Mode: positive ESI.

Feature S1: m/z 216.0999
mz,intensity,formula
51.942,3,
58.066,4,
111.044,3,
157.026,100,C8H6NaO2+ loss of C3H9N
216.101,10,C11H15NNaO2+ precursor
Annotation: Best ion formula, uncertain: C11H15NNaO2+. (p = 0.85). Eluted at 219 s.

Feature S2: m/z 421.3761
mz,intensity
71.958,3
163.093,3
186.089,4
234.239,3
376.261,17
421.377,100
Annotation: Ion formula C24H50N2NaO2+; adduct and structure open. This ion alone may not settle the call. Eluted at 324 s.

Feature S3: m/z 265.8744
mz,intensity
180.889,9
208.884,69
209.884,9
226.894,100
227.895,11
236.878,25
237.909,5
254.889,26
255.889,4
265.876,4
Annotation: Reads as inorganic or metal-containing ion. (p = 0.80). Eluted at 733 s.

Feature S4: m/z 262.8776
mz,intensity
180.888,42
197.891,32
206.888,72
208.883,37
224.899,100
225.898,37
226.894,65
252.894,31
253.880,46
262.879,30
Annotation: Reads as inorganic or metal-containing ion. (p = 0.80). Eluted at 735 s.

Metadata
MS platform: Q Exactive
Study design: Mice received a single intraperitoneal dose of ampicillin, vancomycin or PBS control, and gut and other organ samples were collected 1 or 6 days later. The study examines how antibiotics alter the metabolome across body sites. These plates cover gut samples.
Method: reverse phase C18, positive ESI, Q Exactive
Run type: blank
Project: ABX 3D Mouse Plates 1-16
